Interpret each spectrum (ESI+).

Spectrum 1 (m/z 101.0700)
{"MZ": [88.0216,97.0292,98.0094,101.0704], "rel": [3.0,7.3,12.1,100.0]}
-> Tentative composition C4H9N2O+. A better scan would help confirm this. tR 9.0 min.

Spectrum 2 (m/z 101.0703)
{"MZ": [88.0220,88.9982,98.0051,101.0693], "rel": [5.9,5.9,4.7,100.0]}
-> Tentative composition C4H9N2O+. A better scan would help confirm this. tR 9.0 min.

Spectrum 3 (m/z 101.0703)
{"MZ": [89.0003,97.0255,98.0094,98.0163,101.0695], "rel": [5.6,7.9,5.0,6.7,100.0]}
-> Tentative composition C4H9N2O+. tR 9.0 min.

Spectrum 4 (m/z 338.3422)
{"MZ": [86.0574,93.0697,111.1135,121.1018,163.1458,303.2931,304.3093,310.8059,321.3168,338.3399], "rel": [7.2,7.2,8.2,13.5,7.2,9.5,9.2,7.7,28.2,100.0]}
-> Ion C22H44NO+, likely [M+H]+ of C22H43NO; structure open. tR 9.3 min.

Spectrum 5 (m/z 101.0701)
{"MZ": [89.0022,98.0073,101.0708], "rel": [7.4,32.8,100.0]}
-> Tentative composition C4H9N2O+. A better scan would help confirm this. tR 9.3 min.

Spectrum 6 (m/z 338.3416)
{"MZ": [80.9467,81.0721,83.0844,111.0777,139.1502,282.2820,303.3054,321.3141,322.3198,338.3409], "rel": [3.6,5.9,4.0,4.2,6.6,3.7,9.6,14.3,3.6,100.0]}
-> Likely the lipid FA 22:1 amide (C22H43NO, [M+H]+). tR 9.4 min.

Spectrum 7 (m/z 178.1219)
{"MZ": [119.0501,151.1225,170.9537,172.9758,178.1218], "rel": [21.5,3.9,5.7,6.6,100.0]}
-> The ion is C11H16NO+. A better scan would help confirm this. tR 9.4 min.

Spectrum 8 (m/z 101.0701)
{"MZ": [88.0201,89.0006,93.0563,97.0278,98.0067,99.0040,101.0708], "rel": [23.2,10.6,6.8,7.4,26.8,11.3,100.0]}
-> Tentative composition C4H9N2O+. A better scan would help confirm this. tR 9.4 min.

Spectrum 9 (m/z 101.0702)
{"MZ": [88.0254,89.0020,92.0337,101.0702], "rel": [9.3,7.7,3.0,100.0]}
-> Tentative composition C4H9N2O+. A better scan would help confirm this. tR 9.4 min.

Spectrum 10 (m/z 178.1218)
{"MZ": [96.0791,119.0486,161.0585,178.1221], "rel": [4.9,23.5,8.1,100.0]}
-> Tentative composition C11H16NO+. Estimated probability 0.89. tR 9.4 min.
Peak formulas, by exact mass: m/z 119.0486 C8H7O+ (loss of C3H9N) | m/z 178.1221 C11H16NO+ precursor

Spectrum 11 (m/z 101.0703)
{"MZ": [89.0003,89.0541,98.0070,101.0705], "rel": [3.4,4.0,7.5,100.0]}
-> Tentative composition C4H9N2O+. A better scan would help confirm this. tR 9.6 min.

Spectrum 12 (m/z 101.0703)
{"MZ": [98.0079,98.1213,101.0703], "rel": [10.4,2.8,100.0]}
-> The ion is C4H9N2O+. A better scan would help confirm this. tR 9.6 min.

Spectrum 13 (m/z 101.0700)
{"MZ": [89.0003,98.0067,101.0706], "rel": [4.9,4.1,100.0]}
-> Tentative composition C4H9N2O+. A better scan would help confirm this. tR 9.6 min.

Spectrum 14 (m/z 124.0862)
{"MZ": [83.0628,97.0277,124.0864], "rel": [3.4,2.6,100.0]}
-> The ion is C6H10N3+. A better scan would help confirm this. tR 9.7 min.

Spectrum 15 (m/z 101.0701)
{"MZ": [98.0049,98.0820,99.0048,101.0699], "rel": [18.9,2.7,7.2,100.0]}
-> The ion is C4H9N2O+. A better scan would help confirm this. tR 9.8 min.

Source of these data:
Mass spectrometer: maXis
Sample: run type: pooled QC
Project: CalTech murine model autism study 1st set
